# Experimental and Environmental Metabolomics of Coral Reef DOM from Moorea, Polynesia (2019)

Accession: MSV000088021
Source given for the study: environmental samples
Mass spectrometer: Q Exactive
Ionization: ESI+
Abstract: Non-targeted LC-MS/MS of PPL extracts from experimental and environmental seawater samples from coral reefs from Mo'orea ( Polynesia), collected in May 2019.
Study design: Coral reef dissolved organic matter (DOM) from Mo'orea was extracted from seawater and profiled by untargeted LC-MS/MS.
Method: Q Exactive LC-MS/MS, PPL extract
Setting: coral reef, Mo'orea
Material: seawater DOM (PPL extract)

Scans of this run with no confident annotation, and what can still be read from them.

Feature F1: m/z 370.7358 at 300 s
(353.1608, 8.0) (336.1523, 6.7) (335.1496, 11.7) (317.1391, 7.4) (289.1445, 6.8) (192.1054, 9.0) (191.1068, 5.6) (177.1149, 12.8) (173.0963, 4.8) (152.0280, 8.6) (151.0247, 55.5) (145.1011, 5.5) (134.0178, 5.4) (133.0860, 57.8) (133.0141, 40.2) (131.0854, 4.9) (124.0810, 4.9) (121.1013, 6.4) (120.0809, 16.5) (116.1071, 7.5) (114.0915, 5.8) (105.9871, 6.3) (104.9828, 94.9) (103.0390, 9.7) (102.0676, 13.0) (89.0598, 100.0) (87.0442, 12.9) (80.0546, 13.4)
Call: Fragments with one fitting formula: 145.1011 C11H13+, 133.0860 C6H13O3+, 121.1013 C9H13+, 120.0809 C8H10N+, 116.1071 C6H14NO+, 114.0915 C6H12NO+, 103.0390 C4H7O3+, 89.0598 C4H9O2+, 87.0442 C4H7O2+.

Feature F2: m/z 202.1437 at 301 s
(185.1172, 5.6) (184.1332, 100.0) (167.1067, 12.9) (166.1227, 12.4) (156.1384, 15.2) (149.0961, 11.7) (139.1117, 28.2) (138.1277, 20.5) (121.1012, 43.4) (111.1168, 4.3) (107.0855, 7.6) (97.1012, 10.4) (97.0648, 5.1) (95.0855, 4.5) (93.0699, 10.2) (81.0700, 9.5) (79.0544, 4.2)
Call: Tentatively 10-amino-10-oxodecanoic acid, NC(=O)CCCCCCCCC(=O)O (C10H19NO3, [M+H]+). Class: Fatty Acyls.
Candidates for C10H19NO3 [M+H]+, with the chance of each: 10-amino-10-oxodecanoic acid, NC(=O)CCCCCCCCC(=O)O 62%; 8-amino-3,6-dimethyl-8-oxooctanoic acid, CC(CCC(C)CC(=O)O)CC(N)=O 8%; something else 30%
Peak formulas, by exact mass: m/z 185.1172 C10H17O3+ (NH3 lost); m/z 184.1332 C10H18NO2+ (H2O lost); m/z 167.1067 C10H15O2+ (H2O + NH3 lost); m/z 166.1227 C10H16NO+ (2 H2O lost); m/z 156.1384 C9H18NO+ (CH2O2 lost); m/z 149.0961 C10H13O+ (2 H2O + NH3 lost); m/z 139.1117 C9H15O+ (CH5NO2 lost); m/z 138.1277 C9H16N+ (CH2O2 + H2O lost); m/z 121.1012 C9H13+ (CH7NO3 lost); m/z 111.1168 C8H15+ (C2H5NO3 lost); m/z 107.0855 C8H11+ (C2H9NO3 lost); m/z 97.1012 C7H13+; m/z 97.0648 C6H9O+; m/z 95.0855 C7H11+; m/z 93.0699 C7H9+; m/z 81.0700 C6H9+; m/z 79.0544 C6H7+

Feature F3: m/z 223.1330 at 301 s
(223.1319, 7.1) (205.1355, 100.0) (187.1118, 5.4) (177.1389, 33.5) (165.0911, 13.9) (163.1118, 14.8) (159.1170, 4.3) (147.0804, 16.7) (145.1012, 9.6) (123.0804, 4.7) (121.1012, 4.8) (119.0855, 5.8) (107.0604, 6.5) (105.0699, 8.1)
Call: Likely formula C13H18O3 ([M+H]+, ion C13H19O3+). Much of the strong signal is not assigned to this ion.

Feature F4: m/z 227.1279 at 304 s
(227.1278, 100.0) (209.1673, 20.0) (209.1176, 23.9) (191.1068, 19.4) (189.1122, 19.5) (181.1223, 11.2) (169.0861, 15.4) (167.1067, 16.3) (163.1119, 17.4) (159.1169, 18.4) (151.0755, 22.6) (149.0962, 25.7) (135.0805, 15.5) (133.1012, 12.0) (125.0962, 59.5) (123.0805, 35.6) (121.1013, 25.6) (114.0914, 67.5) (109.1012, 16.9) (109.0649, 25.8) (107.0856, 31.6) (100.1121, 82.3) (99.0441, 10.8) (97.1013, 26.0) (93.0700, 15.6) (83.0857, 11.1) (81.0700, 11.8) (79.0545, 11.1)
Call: Likely formula C12H18O4 ([M+H]+, ion C12H19O4+).
Peak formulas, by exact mass: m/z 227.1278 C12H19O4+ precursor; m/z 209.1176 C12H17O3+ (H2O lost); m/z 191.1068 C12H15O2+ (2 H2O lost); m/z 189.1122 C9H17O4+ (C3H2 lost); m/z 181.1223 C11H17O2+ (CH2O2 lost); m/z 169.0861 C9H13O3+ (C3H6O lost); m/z 167.1067 C10H15O2+ (C2H4O2 lost); m/z 163.1119 C11H15O+ (CH2O2 + H2O lost); m/z 151.0755 C9H11O2+ (C3H8O2 lost); m/z 149.0962 C10H13O+ (C2H6O3 lost); m/z 135.0805 C9H11O+ (C3H8O3 lost); m/z 133.1012 C10H13+ (C2H6O4 lost); m/z 125.0962 C8H13O+; m/z 123.0805 C8H11O+; m/z 121.1013 C9H13+; m/z 109.1012 C8H13+; m/z 109.0649 C7H9O+; m/z 107.0856 C8H11+; m/z 99.0441 C5H7O2+; m/z 97.1013 C7H13+; m/z 93.0700 C7H9+; m/z 83.0857 C6H11+; m/z 81.0700 C6H9+; m/z 79.0545 C6H7+

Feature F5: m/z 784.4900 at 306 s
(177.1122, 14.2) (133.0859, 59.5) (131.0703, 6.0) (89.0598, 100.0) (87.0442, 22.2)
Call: Likely HO-PEG17-OH, OCCOCCOCCOCCOCCOCCOCCOCCOCCOCCOCCOCCOCCOCCOCCOCCOCCO (C34H70O18, [M+NH4]+). Class: Organooxygen compounds.
Candidates for C34H70O18 [M+NH4]+, with the chance of each: HO-PEG17-OH, OCCOCCOCCOCCOCCOCCOCCOCCOCCOCCOCCOCCOCCOCCOCCOCCOCCO 87%; something else 13%
Peak formulas, by exact mass: m/z 177.1122 C8H17O4+; m/z 133.0859 C6H13O3+; m/z 131.0703 C6H11O3+; m/z 89.0598 C4H9O2+; m/z 87.0442 C4H7O2+

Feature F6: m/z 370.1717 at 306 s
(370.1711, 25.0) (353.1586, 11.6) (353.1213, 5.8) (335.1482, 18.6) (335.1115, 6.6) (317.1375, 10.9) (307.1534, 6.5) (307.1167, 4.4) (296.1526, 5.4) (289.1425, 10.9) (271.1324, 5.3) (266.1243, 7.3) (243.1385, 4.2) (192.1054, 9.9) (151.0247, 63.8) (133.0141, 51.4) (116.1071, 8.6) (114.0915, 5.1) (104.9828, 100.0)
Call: Fragments with one fitting formula: 116.1071 C6H14NO+, 114.0915 C6H12NO+.

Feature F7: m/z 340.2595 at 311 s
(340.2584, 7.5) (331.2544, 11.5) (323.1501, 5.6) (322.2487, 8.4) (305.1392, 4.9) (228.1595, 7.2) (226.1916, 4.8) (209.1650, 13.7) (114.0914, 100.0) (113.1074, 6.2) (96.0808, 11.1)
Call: Likely formula C18H33N3O3 ([M+H]+, ion C18H34N3O3+).
Candidates for C18H33N3O3 [M+H]+, with the chance of each: O=C1CCCCCNC(=O)CCCCCNC(=O)CCCCCN1 25%; something else 75%
Peak formulas, by exact mass: m/z 340.2584 C18H34N3O3+ precursor; m/z 322.2487 C18H32N3O2+ (H2O lost); m/z 228.1595 C12H22NO3+; m/z 226.1916 C12H24N3O+; m/z 209.1650 C12H21N2O+; m/z 114.0914 C6H12NO+; m/z 113.1074 C6H13N2+; m/z 96.0808 C6H10N+

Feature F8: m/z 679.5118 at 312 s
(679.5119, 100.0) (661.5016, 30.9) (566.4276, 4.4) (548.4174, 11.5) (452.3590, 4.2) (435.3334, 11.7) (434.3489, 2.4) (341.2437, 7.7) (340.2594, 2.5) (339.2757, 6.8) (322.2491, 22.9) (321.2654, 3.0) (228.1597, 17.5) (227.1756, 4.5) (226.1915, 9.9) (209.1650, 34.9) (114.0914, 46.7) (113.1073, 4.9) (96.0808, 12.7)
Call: Ion formula probably C36H67N6O6+. This scan alone may not settle the call.
Peak formulas, by exact mass: m/z 679.5119 C36H67N6O6+ precursor; m/z 661.5016 C36H65N6O5+ (H2O lost); m/z 566.4276 C30H56N5O5+; m/z 548.4174 C30H54N5O4+; m/z 452.3590 C24H46N5O3+; m/z 435.3334 C24H43N4O3+; m/z 341.2437 C18H33N2O4+; m/z 340.2594 C18H34N3O3+; m/z 339.2757 C18H35N4O2+; m/z 322.2491 C18H32N3O2+; m/z 321.2654 C18H33N4O+; m/z 228.1597 C12H22NO3+; m/z 227.1756 C12H23N2O2+; m/z 226.1915 C12H24N3O+; m/z 209.1650 C12H21N2O+; m/z 114.0914 C6H12NO+; m/z 113.1073 C6H13N2+; m/z 96.0808 C6H10N+

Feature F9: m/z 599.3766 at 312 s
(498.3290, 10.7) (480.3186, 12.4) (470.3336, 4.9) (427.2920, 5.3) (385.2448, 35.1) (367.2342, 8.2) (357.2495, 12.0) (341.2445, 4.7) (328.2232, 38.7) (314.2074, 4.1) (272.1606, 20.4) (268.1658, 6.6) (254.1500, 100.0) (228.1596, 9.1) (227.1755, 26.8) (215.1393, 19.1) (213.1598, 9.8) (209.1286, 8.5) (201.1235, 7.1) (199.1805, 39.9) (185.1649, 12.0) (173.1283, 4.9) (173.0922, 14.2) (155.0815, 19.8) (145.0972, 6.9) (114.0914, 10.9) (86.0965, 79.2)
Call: Likely formula C28H50N6O8 ([M+H]+, ion C28H51N6O8+).
Peak formulas, by exact mass: m/z 498.3290 C24H44N5O6+; m/z 480.3186 C24H42N5O5+; m/z 470.3336 C23H44N5O5+; m/z 427.2920 C21H39N4O5+; m/z 385.2448 C18H33N4O5+; m/z 367.2342 C18H31N4O4+; m/z 357.2495 C17H33N4O4+; m/z 341.2445 C18H33N2O4+; m/z 328.2232 C16H30N3O4+; m/z 314.2074 C15H28N3O4+; m/z 272.1606 C12H22N3O4+; m/z 268.1658 C13H22N3O3+; m/z 254.1500 C12H20N3O3+; m/z 228.1596 C12H22NO3+; m/z 227.1755 C12H23N2O2+; m/z 215.1393 C10H19N2O3+; m/z 213.1598 C11H21N2O2+; m/z 209.1286 C11H17N2O2+; m/z 201.1235 C9H17N2O3+; m/z 199.1805 C11H23N2O+; m/z 185.1649 C10H21N2O+; m/z 173.1283 C8H17N2O2+; m/z 173.0922 C7H13N2O3+; m/z 155.0815 C7H11N2O2+; m/z 145.0972 C6H13N2O2+; m/z 114.0914 C6H12NO+; m/z 86.0965 C5H12N+

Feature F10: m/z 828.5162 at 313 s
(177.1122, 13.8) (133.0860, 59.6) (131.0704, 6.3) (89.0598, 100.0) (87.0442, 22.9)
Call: Likely OCCOCCOCCOCCOCCOCCOCCOCCOCCOCCOCCOCCOCCOCCOCCOCCOCCOCCO (C36H74O19, [M+NH4]+). Class: Organooxygen compounds.
Candidates for C36H74O19 [M+NH4]+, with the chance of each: OCCOCCOCCOCCOCCOCCOCCOCCOCCOCCOCCOCCOCCOCCOCCOCCOCCOCCO 70%; something else 30%
Peak formulas, by exact mass: m/z 177.1122 C8H17O4+; m/z 133.0860 C6H13O3+; m/z 131.0704 C6H11O3+; m/z 89.0598 C4H9O2+; m/z 87.0442 C4H7O2+

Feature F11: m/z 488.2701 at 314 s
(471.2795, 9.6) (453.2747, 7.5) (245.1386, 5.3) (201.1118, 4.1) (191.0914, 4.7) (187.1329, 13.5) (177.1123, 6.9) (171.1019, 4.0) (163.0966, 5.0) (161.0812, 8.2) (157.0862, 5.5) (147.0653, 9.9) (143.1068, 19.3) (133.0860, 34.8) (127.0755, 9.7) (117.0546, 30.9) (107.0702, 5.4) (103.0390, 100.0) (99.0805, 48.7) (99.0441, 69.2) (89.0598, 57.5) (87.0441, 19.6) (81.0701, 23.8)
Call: [M+NH4]+ of C20H38O12; a weak lead is O=C(O)CCOCCOCCOCCOCCOCCOCCOCCOCCC(=O)O or something close to it.
Candidates for C20H38O12 [M+NH4]+, with the chance of each: O=C(O)CCOCCOCCOCCOCCOCCOCCOCCOCCC(=O)O 14%; O=C(CCC(=O)OCCOCCOCCOCCO)OCCOCCOCCOCCO 3%; something else 83%
Peak formulas, by exact mass: m/z 245.1386 C12H21O5+; m/z 201.1118 C10H17O4+; m/z 191.0914 C8H15O5+; m/z 187.1329 C10H19O3+; m/z 177.1123 C8H17O4+; m/z 171.1019 C9H15O3+; m/z 163.0966 C7H15O4+; m/z 161.0812 C7H13O4+; m/z 157.0862 C8H13O3+; m/z 147.0653 C6H11O4+; m/z 143.1068 C8H15O2+; m/z 133.0860 C6H13O3+; m/z 127.0755 C7H11O2+; m/z 117.0546 C5H9O3+; m/z 107.0702 C4H11O3+; m/z 103.0390 C4H7O3+; m/z 99.0805 C6H11O+; m/z 99.0441 C5H7O2+; m/z 89.0598 C4H9O2+; m/z 87.0441 C4H7O2+; m/z 81.0701 C6H9+

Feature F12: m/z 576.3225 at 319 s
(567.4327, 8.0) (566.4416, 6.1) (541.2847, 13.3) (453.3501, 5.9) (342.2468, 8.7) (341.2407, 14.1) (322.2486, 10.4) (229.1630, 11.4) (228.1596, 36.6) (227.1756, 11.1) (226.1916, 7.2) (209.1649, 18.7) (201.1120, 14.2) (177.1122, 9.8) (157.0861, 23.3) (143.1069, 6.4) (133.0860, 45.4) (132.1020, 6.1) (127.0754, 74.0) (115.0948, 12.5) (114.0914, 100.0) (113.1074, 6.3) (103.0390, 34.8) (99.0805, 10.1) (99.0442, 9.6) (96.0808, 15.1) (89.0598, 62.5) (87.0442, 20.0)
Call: Ion formula probably C24H50NO14+. This scan alone may not settle the call.
Peak formulas, by exact mass: m/z 541.2847 C24H45O13+ (H2O + NH3 lost); m/z 228.1596 C12H22NO3+; m/z 201.1120 C10H17O4+; m/z 177.1122 C8H17O4+; m/z 157.0861 C8H13O3+; m/z 143.1069 C8H15O2+; m/z 133.0860 C6H13O3+; m/z 127.0754 C7H11O2+; m/z 103.0390 C4H7O3+; m/z 99.0805 C6H11O+; m/z 99.0442 C5H7O2+; m/z 89.0598 C4H9O2+; m/z 87.0442 C4H7O2+

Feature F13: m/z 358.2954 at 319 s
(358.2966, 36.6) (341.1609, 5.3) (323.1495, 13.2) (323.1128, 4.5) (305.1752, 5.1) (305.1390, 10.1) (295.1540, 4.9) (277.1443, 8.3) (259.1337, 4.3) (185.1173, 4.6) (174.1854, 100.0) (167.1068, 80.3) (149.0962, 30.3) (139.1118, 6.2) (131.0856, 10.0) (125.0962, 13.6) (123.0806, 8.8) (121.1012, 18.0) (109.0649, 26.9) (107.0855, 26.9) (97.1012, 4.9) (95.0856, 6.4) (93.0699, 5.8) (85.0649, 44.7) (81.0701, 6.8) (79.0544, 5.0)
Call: Ion formula probably C20H40NO4+. This spectrum alone may not be enough to confirm it.
Peak formulas, by exact mass: m/z 358.2966 C20H40NO4+ precursor; m/z 185.1173 C10H17O3+; m/z 174.1854 C10H24NO+; m/z 167.1068 C10H15O2+; m/z 149.0962 C10H13O+; m/z 139.1118 C9H15O+; m/z 131.0856 C10H11+; m/z 125.0962 C8H13O+; m/z 123.0806 C8H11O+; m/z 121.1012 C9H13+; m/z 109.0649 C7H9O+; m/z 107.0855 C8H11+; m/z 97.1012 C7H13+; m/z 95.0856 C7H11+; m/z 93.0699 C7H9+; m/z 85.0649 C5H9O+; m/z 81.0701 C6H9+; m/z 79.0544 C6H7+

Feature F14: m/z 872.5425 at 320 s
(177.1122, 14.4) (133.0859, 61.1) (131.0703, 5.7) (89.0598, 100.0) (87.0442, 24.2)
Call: Likely OCCOCCOCCOCCOCCOCCOCCOCCOCCOCCOCCOCCOCCOCCOCCOCCOCCOCCOCCO (C38H78O20, [M+NH4]+). Class: Organooxygen compounds.
Candidates for C38H78O20 [M+NH4]+, with the chance of each: OCCOCCOCCOCCOCCOCCOCCOCCOCCOCCOCCOCCOCCOCCOCCOCCOCCOCCOCCO 73%; something else 27%
Peak formulas, by exact mass: m/z 177.1122 C8H17O4+; m/z 133.0859 C6H13O3+; m/z 131.0703 C6H11O3+; m/z 89.0598 C4H9O2+; m/z 87.0442 C4H7O2+

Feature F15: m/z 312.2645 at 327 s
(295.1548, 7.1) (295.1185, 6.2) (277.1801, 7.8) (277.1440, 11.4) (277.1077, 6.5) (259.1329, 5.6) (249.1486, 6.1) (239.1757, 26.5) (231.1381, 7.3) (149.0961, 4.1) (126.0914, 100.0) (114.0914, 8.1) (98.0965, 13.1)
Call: Ion formula probably C17H34N3O2+.
Peak formulas, by exact mass: m/z 239.1757 C13H23N2O2+ (C4H11N lost); m/z 149.0961 C10H13O+; m/z 126.0914 C7H12NO+; m/z 114.0914 C6H12NO+; m/z 98.0965 C6H12N+

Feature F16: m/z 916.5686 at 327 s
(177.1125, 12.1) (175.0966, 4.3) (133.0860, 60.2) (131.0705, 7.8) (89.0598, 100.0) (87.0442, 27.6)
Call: Likely OCCOCCOCCOCCOCCOCCOCCOCCOCCOCCOCCOCCOCCOCCOCCOCCOCCOCCOCCOCCO (C40H82O21, [M+NH4]+). Class: Organooxygen compounds.
Candidates for C40H82O21 [M+NH4]+, with the chance of each: OCCOCCOCCOCCOCCOCCOCCOCCOCCOCCOCCOCCOCCOCCOCCOCCOCCOCCOCCOCCO 77%; something else 23%
Peak formulas, by exact mass: m/z 177.1125 C8H17O4+; m/z 175.0966 C8H15O4+; m/z 133.0860 C6H13O3+; m/z 131.0705 C6H11O3+; m/z 89.0598 C4H9O2+; m/z 87.0442 C4H7O2+

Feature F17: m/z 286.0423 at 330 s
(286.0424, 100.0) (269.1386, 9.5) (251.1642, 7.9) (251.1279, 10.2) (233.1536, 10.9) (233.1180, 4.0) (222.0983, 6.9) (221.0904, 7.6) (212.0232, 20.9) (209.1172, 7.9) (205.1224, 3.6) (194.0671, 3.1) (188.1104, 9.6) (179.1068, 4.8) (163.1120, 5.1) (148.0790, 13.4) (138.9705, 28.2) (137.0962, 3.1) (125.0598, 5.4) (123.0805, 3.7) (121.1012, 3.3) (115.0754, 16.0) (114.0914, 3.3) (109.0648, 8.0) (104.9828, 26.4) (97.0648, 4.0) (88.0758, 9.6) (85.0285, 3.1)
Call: Fragments with one fitting formula: 85.0285 C4H5O2+.

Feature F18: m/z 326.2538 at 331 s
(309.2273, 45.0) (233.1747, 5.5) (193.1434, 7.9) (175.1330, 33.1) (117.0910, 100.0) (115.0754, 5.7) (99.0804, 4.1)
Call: [M+NH4]+ of C15H32O6; a weak lead is PPG (5), CC(O)COC(C)COC(C)COC(C)COC(C)CO or something close to it. Class: Organooxygen compounds.
Candidates for C15H32O6 [M+NH4]+, with the chance of each: PPG (5), CC(O)COC(C)COC(C)COC(C)COC(C)CO 33%; OCCCOCCCOCCCOCCCOCCCO 22%; CC(O)COCC(C)OCC(C)OCC(C)OCC(C)O (in silico) 6%; CC(O)COC(C)COCC(C)OCC(C)OCC(C)O 4%; CC(O)COCC(C)OC(C)COCC(C)OC(C)CO 3%; something else 32%
Peak formulas, by exact mass: m/z 309.2273 C15H33O6+ (NH3 lost); m/z 233.1747 C12H25O4+ (C3H11NO2 lost); m/z 193.1434 C9H21O4+; m/z 175.1330 C9H19O3+; m/z 117.0910 C6H13O2+; m/z 115.0754 C6H11O2+; m/z 99.0804 C6H11O+

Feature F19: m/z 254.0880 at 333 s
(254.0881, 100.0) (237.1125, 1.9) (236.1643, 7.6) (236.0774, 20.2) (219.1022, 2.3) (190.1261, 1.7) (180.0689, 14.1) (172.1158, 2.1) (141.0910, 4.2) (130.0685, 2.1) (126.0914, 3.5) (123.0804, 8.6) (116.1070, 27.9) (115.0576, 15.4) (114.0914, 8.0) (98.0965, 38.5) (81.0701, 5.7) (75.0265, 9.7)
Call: Losses from the precursor: H2O to 236.0774. Formula candidates: C9H20NO3S2+ 0.28.
